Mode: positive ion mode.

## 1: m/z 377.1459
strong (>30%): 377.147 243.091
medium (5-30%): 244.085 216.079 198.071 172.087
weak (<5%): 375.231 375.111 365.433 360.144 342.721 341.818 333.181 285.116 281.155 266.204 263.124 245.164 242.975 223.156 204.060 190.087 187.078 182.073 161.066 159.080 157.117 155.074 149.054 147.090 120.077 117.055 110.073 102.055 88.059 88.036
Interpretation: [M+H]+ of C17H20N4O6; best candidate, uncertain: Riboflavin, Cc1cc2nc3c(=O)[nH]c(=O)nc-3n(CC(O)C(O)C(O)CO)c2cc1C. Likely class: Pteridines and derivatives. Confidence 0.58. Retention 1.9 min.
Peak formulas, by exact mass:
- 377.147 C17H21N4O6+ (precursor)
- 244.085 C10H14NO6+
- 216.079 C11H10N3O2+
- 190.087 C11H12NO2+
- 187.078 C12H11O2+
- 182.073 C11H8N3+
- 172.087 C10H10N3+
- 120.077 C3H10N3O2+
- 117.055 C5H9O3+
- 102.055 C4H8NO2+
Structure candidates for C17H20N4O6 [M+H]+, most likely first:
- Riboflavin, Cc1cc2nc3c(=O)[nH]c(=O)nc-3n(CC(O)C(O)C(O)CO)c2cc1C 0.58
- Cc1ccc2c(nc3c(=O)[nH]c(=O)nc-3n2CC(O)C(O)C(O)CO)c1C 0.09
- none of these 0.33

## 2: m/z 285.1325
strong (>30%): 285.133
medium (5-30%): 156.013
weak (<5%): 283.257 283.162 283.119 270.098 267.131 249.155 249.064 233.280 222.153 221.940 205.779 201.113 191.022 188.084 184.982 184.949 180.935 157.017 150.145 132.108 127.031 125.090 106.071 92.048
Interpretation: Tentative composition C12H22NaO6+. This ion alone may not settle the call. Retention 2.2 min.

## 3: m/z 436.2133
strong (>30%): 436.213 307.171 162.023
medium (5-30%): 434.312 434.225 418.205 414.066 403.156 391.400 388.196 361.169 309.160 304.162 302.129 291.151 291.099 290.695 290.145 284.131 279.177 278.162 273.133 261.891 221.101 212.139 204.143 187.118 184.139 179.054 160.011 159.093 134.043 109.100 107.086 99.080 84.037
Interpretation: C18H34N3O7S+; most likely C18H33N3O7S as [M+H]+. No structure assigned. This scan alone may not settle the call. Confidence 0.74. Retention 2.2 min.
Peak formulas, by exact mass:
- 436.213 C18H34N3O7S+ (precursor)
- 418.205 C18H32N3O6S+ loss of H2O
- 388.196 C17H30N3O5S+ loss of CH4O2
- 361.169 C17H29O6S+ loss of CH5N3O
- 307.171 C13H27N2O4S+
- 304.162 C14H26NO4S+
- 290.145 C13H24NO4S+
- 221.101 C13H17OS+
- 212.139 C10H18N3O2+
- 204.143 C10H22NOS+
- 187.118 C10H19OS+
- 179.054 C10H11OS+
- 162.023 C5H8NO3S+
- 159.093 C10H11N2+
- 107.086 C8H11+
Structure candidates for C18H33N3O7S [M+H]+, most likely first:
- CCCCCCC(O)CSCC(NC(=O)CCC(N)C(=O)O)C(=O)NCC(=O)O (in silico) 0.06
- NC(CCC(=O)NC(CSCCCCCCCCO)C(=O)NCC(=O)O)C(=O)O (in silico) 0.05
- Glutamyl-S-(C8H17O)-cysteinylglycine, CCCCCCCC(O)SCC(NC(=O)CCC(N)C(=O)O)C(=O)NCC(=O)O 0.03
- none of these 0.86

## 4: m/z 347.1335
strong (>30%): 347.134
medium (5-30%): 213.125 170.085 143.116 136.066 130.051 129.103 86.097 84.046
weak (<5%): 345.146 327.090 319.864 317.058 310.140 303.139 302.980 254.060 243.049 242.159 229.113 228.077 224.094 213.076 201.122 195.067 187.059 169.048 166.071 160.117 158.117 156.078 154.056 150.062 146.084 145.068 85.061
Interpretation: Fragments with one fitting formula: 86.097 C5H12N+, 84.046 C4H6NO+. Commonly read as 86.097 (leucine or isoleucine immonium), 84.046 (glutamate or glutamine fragment), though other structures fit. Retention 1.7 min.

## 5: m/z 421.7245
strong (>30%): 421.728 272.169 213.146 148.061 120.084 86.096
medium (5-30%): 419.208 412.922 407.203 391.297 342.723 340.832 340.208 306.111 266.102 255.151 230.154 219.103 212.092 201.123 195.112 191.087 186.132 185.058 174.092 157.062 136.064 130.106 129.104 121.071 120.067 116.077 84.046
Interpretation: Fragments with one fitting formula: 86.096 C5H12N+, 84.046 C4H6NO+. Commonly read as 86.096 (leucine or isoleucine immonium), 84.046 (glutamate or glutamine fragment), though other structures fit. Retention 1.7 min.

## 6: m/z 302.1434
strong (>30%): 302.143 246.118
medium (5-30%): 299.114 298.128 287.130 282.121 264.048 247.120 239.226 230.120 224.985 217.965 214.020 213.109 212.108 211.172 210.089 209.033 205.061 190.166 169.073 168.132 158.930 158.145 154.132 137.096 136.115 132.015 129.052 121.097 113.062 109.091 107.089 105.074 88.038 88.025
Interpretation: Candidate ion formulas, none certain: C14H24NO4S+ (39% of fragment height). Fragments with one fitting formula: 113.062 C6H9O2+. Retention 2.4 min.

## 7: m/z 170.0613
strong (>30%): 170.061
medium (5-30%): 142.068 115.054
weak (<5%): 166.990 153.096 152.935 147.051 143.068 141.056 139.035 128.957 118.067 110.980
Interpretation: C11H8NO+; most likely C11H7NO as [M+H]+. No structure assigned. Confidence 0.79. Retention 1.6 min.
Peak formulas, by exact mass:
- 170.061 C11H8NO+ (precursor)
- 142.068 C10H8N+ loss of CO
- 115.054 C9H7+ loss of C2HNO

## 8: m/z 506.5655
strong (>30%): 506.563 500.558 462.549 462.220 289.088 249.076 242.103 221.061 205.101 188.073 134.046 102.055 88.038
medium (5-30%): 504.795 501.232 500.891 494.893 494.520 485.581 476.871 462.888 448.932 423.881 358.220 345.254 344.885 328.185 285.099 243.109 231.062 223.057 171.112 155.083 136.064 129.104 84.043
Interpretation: Fragments with one fitting formula: 102.055 C4H8NO2+, 88.038 C3H6NO2+. Retention 1.6 min.

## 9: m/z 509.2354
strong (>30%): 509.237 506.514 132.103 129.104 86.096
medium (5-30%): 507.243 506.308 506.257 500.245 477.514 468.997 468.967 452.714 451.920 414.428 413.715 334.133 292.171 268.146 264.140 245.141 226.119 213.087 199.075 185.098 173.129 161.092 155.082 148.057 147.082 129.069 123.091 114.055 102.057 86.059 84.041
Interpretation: Candidate ion formulas, none certain: C21H37N2O12+ (74% of fragment height). Fragments with one fitting formula: 161.092 C6H13N2O3+, 102.057 C4H8NO2+, 86.096 C5H12N+, 86.059 C4H8NO+. Commonly read as 86.096 (leucine or isoleucine immonium), though other structures fit. Retention 2.0 min.

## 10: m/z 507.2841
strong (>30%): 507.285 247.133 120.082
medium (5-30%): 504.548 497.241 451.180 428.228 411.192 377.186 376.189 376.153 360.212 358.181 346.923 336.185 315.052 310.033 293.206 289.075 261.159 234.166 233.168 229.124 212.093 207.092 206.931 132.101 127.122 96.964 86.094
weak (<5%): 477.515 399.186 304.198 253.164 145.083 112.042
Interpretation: Tentative composition C25H39N4O7+. Confidence 0.57. Retention 2.2 min.
Peak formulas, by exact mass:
- 507.285 C25H39N4O7+ (precursor)
- 399.186 C23H27O6+
- 376.153 C18H22N3O6+
- 336.185 C18H26NO5+
- 293.206 C20H25N2+
- 289.075 C15H13O6+
- 261.159 C10H21N4O4+
- 253.164 C11H25O6+
- 233.168 C14H21N2O+
- 229.124 C15H17O2+
- 212.093 C10H14NO4+
- 207.092 C14H11N2+
- 127.122 C7H15N2+
- 120.082 C8H10N+

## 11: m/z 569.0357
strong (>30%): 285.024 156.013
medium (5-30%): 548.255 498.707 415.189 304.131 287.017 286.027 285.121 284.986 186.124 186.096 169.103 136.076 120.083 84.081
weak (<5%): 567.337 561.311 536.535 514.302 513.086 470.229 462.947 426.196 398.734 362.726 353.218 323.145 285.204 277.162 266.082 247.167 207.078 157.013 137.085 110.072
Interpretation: Tentatively Sulfachloropyridazine, Nc1ccc(S(=O)(=O)Nc2ccc(Cl)nn2)cc1 or a related isomer (C10H9ClN4O2S, [2M+H]+). This ion alone may not settle the call. Confidence 0.69. Retention 2.2 min.
Peak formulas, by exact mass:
- 169.103 C13H13+
- 136.076 C8H10NO+
- 120.083 C8H10N+
- 110.072 C5H8N3+
- 84.081 C5H10N+

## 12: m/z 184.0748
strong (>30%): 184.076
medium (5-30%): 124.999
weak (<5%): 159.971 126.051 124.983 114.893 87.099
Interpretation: Composition C5H15NO4P+; not identified further. This scan alone may not settle the call. Retention 0.3 min.

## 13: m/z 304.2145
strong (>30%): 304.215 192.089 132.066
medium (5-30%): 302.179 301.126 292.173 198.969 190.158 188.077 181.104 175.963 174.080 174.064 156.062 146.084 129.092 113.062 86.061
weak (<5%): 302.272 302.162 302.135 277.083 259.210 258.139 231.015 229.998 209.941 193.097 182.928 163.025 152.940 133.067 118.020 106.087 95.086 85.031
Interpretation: Candidate ion formulas, none certain: C15H30NO5+ (48% of fragment height). Fragments with one fitting formula: 132.066 C5H10NO3+, 106.087 C4H12NO2+, 86.061 C4H8NO+, 85.031 C4H5O2+. Retention 2.6 min.

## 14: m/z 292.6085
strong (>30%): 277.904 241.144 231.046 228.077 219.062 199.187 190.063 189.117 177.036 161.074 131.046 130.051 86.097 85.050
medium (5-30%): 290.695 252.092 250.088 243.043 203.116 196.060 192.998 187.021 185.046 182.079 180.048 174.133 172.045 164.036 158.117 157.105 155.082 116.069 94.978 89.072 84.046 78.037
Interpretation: Fragments with one fitting formula: 89.072 C3H9N2O+, 86.097 C5H12N+, 84.046 C4H6NO+. Commonly read as 86.097 (leucine or isoleucine immonium), 84.046 (glutamate or glutamine fragment), though other structures fit. Retention 1.7 min.

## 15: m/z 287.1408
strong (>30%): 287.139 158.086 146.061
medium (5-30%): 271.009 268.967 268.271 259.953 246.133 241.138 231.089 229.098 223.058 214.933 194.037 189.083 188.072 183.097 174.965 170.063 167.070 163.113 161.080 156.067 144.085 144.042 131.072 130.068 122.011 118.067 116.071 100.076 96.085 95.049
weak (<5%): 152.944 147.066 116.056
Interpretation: C16H19N2O3+; most likely C16H18N2O3 as [M+H]+. No structure assigned. Confidence 0.82. Retention 2.6 min.
Peak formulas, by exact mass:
- 287.139 C16H19N2O3+ (precursor)
- 229.098 C13H13N2O2+ loss of C3H6O
- 188.072 C11H10NO2+ loss of C5H9NO
- 170.063 C11H8NO+
- 167.070 C9H11O3+
- 163.113 C11H15O+
- 156.067 C7H10NO3+
- 146.061 C9H8NO+
- 131.072 C6H11O3+
- 118.067 C8H8N+
- 116.071 C5H10NO2+
- 100.076 C5H10NO+
- 95.049 C6H7O+
Structure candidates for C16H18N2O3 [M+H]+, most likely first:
- CC(=O)C=C(C)NC(Cc1c[nH]c2ccccc12)C(=O)O 0.38
- 3-(1H-indol-3-yl)-2-(pent-4-enoylamino)propanoic acid, C=CCCC(=O)NC(Cc1c[nH]c2ccccc12)C(=O)O 0.08
- CC(O)=CC(C)=NC(Cc1c[nH]c2ccccc12)C(=O)O 0.06
- CC(=O)CC(C)=NC(Cc1c[nH]c2ccccc12)C(=O)O 0.06
- O=C(NC(Cc1c[nH]c2ccccc12)C(=O)O)C1CCC1 0.04
- none of these 0.38

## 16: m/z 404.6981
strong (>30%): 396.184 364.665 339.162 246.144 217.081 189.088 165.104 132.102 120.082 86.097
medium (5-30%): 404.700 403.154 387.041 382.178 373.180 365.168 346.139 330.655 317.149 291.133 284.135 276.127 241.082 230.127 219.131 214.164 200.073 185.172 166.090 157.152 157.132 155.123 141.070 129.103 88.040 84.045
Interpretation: Fragments with one fitting formula: 88.040 C3H6NO2+, 86.097 C5H12N+. Commonly read as 86.097 (leucine or isoleucine immonium), though other structures fit. Retention 2.0 min.

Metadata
Species: Mus musculus
Instrument: maXis
Sample metadata: material: fetal brain; treatment: poly I:C, Streptococcus
Data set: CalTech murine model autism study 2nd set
